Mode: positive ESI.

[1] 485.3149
317.1290 (1), 373.1912 (18) C22H30O3P+, 429.2537 (100) C26H38O3P+ (C4H8 lost), 485.3161 (12) precursor
Result: Ion formula probably C30H46O3P+. Class: Benzene and substituted derivatives. Estimated probability 0.64. tR 37.4 min.

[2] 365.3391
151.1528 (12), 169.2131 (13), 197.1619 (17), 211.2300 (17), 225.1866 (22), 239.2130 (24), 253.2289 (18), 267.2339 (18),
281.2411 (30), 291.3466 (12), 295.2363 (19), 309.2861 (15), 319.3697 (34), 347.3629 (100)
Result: Composition C24H45O2+; not identified further. A better scan would help confirm this. Some main peaks are unassigned, so the spectrum may be mixed. tR 36.7 min.

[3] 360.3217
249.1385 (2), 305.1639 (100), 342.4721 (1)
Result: Composition C22H43NNaO+; not identified further. This ion alone may not settle the call. Some main peaks are unassigned, so the spectrum may be mixed. tR 37.8 min.

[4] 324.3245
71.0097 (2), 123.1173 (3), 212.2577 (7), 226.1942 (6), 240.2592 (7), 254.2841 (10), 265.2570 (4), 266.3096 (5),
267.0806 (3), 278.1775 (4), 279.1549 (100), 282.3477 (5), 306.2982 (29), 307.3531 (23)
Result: Ion formula probably C21H42NO+. A better scan would help confirm this. tR 37.3 min.

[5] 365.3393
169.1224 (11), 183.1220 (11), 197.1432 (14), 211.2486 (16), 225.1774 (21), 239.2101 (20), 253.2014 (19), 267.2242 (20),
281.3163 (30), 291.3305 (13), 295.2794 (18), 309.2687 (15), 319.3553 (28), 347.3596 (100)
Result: Composition C24H45O2+; not identified further. A better scan would help confirm this. Some main peaks are unassigned, so the spectrum may be mixed. tR 37.8 min.

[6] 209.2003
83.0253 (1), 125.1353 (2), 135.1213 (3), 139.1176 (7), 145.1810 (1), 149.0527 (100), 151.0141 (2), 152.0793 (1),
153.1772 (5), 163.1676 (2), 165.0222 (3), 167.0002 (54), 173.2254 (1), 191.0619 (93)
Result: Composition C13H25N2+; not identified further. A better scan would help confirm this. Some main peaks are unassigned, so the spectrum may be mixed. tR 38.2 min.

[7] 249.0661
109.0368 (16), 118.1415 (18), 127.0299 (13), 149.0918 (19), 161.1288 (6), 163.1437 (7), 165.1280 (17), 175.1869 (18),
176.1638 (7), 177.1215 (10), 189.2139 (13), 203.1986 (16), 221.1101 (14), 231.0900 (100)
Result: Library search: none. Formula: undetermined. Small ions: 149.0918 C5H13N2O3+. tR 37.0 min.

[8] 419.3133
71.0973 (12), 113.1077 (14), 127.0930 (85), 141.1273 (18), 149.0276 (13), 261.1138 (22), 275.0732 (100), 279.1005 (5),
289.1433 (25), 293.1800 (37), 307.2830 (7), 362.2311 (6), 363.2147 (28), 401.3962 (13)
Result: Ion formula probably C26H43O4+. A better scan would help confirm this. Some main peaks are unassigned, so the spectrum may be mixed. tR 37.1 min.

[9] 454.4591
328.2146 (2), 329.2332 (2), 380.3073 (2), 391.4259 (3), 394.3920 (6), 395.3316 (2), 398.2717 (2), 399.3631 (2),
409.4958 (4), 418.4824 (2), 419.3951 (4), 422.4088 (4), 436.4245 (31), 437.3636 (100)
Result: Ion formula probably C29H60NO2+. This ion alone may not settle the call. Some main peaks are unassigned, so the spectrum may be mixed. tR 37.7 min.

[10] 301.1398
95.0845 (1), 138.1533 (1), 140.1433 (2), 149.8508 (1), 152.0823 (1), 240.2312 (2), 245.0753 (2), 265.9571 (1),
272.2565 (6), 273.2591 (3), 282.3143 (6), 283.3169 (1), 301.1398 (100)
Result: Ion formula probably C16H22NaO4+. tR 36.4 min.

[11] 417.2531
249.0663 (2), 305.1289 (25) C17H22O3P+, 361.1914 (100) C21H30O3P+ (C4H8 lost), 417.2539 (11) precursor
Result: Likely formula C25H37O3P ([M+H]+, ion C25H38O3P+). Class: Benzene and substituted derivatives. Estimated probability 0.88. tR 37.6 min.
Possible structures for C25H37O3P [M+H]+ (probability): 8% CC(C)(C)c1ccc(OP(C)(=O)Oc2ccc(C(C)(C)C)cc2C(C)(C)C)cc1 (in silico) | 5% Cc1ccc(OP(O)Oc2ccc(C(C)(C)C)cc2C(C)(C)C)c(C(C)(C)C)c1 | 4% Cc1cc(C(C)(C)C)ccc1OP(O)Oc1ccc(C(C)(C)C)cc1C(C)(C)C | 83% something else

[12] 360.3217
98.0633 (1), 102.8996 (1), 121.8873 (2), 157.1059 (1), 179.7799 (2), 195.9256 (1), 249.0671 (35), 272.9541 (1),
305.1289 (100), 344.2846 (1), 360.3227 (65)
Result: Composition C22H43NNaO+; not identified further. This ion alone may not settle the call. Some main peaks are unassigned, so the spectrum may be mixed. tR 36.7 min.

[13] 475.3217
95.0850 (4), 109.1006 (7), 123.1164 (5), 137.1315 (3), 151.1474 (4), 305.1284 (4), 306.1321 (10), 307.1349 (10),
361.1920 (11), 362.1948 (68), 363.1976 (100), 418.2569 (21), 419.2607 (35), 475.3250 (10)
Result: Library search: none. Formula: undetermined. Losses from the precursor: C4H8 to 419.2607. Small ions: 109.1006 C8H13+. tR 37.1 min.

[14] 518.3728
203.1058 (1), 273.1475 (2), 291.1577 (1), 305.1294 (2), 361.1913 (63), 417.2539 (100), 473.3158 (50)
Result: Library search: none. Candidate ion formulas, none certain: C31H53NO3P+, score 0.25. Losses from the precursor: C2H7N to 473.3158. tR 37.2 min.

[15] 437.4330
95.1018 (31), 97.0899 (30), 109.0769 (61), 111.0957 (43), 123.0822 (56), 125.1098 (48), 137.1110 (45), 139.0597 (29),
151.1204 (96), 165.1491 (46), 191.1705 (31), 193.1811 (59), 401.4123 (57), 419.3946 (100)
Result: Composition C29H57O2+; not identified further. A better scan would help confirm this. Some main peaks are unassigned, so the spectrum may be mixed. tR 37.6 min.

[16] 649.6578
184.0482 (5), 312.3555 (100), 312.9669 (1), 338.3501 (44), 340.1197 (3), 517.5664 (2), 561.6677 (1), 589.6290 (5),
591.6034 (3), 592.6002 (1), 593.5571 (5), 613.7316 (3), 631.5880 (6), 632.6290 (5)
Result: Ion formula probably C42H85N2O2+. A better scan would help confirm this. Some main peaks are unassigned, so the spectrum may be mixed. tR 37.3 min.

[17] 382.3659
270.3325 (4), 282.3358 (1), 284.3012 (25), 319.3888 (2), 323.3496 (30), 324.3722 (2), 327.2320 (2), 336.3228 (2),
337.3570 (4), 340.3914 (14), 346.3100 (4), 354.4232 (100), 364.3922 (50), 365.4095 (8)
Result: Composition C24H48NO2+; not identified further. A better scan would help confirm this. Some main peaks are unassigned, so the spectrum may be mixed. tR 37.7 min.

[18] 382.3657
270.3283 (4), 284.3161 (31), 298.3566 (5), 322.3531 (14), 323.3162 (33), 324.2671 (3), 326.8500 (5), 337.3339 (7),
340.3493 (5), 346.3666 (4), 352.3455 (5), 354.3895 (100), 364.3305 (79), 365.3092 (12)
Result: Ion formula probably C24H48NO2+. tR 36.7 min.

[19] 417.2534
305.1286 (13) C17H22O3P+, 361.1911 (100) C21H30O3P+ (C4H8 lost), 417.2538 (21) precursor
Result: Likely formula C25H37O3P ([M+H]+, ion C25H38O3P+). Class: Benzene and substituted derivatives. A better scan would help confirm this. Estimated probability 0.84. tR 36.5 min.
Possible structures for C25H37O3P [M+H]+ (probability): 6% CC(C)(C)c1ccc(OP(C)(=O)Oc2ccc(C(C)(C)C)cc2C(C)(C)C)cc1 (in silico) | 4% Cc1ccc(OP(O)Oc2ccc(C(C)(C)C)cc2C(C)(C)C)c(C(C)(C)C)c1 | 3% Cc1cc(C(C)(C)C)ccc1OP(O)Oc1ccc(C(C)(C)C)cc1C(C)(C)C | 87% something else

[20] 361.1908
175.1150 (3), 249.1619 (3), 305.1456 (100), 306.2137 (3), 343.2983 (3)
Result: Ion formula probably C21H30O3P+. A better scan would help confirm this. tR 37.8 min.

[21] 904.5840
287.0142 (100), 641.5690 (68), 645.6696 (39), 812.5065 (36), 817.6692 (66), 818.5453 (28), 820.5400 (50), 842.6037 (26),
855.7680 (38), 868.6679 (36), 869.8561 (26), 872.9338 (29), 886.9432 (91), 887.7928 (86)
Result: Ion formula probably C45H88NNaO13P+. This ion alone may not settle the call. Some main peaks are unassigned, so the spectrum may be mixed. tR 36.9 min.

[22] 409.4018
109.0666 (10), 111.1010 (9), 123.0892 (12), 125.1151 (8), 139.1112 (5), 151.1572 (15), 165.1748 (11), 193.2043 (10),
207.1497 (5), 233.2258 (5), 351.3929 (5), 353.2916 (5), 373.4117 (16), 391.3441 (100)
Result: Composition C27H53O2+; not identified further. A better scan would help confirm this. Some main peaks are unassigned, so the spectrum may be mixed. tR 36.6 min.

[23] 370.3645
95.1296 (1), 111.0850 (1), 123.0910 (2), 124.1445 (1), 167.1001 (3), 314.3235 (41), 326.3925 (1), 328.4025 (2),
334.3250 (6), 335.3125 (13), 342.3463 (2), 352.3543 (100) C23H46NO+ (H2O lost), 353.2916 (13), 355.1171 (2)
Result: Ion formula probably C23H48NO2+. A better scan would help confirm this. Estimated probability 0.60. tR 36.4 min.

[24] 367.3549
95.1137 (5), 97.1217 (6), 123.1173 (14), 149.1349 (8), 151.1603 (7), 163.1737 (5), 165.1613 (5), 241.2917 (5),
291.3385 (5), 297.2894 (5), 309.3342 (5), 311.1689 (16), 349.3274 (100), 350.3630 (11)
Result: Ion formula probably C24H47O2+. Some main peaks are unassigned, so the spectrum may be mixed. tR 37.2 min.

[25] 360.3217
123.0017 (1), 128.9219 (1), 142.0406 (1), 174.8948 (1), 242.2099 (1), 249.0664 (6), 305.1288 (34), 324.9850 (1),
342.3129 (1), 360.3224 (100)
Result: Ion formula probably C22H43NNaO+. This ion alone may not settle the call. tR 37.8 min.

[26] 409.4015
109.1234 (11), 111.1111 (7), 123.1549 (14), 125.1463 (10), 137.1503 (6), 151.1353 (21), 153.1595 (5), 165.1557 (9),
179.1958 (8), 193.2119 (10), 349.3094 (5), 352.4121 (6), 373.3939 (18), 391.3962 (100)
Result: Composition C27H53O2+; not identified further. A better scan would help confirm this. tR 37.6 min.

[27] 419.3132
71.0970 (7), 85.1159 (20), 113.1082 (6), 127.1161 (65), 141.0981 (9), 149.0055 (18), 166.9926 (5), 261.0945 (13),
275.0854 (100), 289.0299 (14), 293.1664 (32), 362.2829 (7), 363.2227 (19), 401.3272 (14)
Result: Composition C26H43O4+; not identified further. A better scan would help confirm this. Some main peaks are unassigned, so the spectrum may be mixed. tR 38.3 min.

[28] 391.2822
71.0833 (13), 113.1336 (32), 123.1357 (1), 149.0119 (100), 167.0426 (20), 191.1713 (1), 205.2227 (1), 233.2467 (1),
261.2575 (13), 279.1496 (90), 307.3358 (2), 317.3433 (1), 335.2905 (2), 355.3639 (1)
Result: Ion formula probably C24H39O4+. Some main peaks are unassigned, so the spectrum may be mixed. tR 37.5 min.

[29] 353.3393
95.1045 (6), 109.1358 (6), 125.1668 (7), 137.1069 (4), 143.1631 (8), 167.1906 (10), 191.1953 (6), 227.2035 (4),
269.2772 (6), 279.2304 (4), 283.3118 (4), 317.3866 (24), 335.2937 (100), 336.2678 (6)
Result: Composition C23H45O2+; not identified further. A better scan would help confirm this. Some main peaks are unassigned, so the spectrum may be mixed. tR 37.4 min.

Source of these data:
Organism: Homo sapiens
Mass spectrometer: LTQ Orbitrap Velos
Preparation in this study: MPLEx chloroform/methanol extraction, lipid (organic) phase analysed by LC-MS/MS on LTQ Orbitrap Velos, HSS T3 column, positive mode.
Sample metadata: material: primary human microvascular endothelial cells; time: 36 h; extract: MPLEx chloroform phase (lipids); method: lipidomics, positive mode, HSS T3 column, LTQ Orbitrap Velos; treatment: icMERS-CoV infection
Project: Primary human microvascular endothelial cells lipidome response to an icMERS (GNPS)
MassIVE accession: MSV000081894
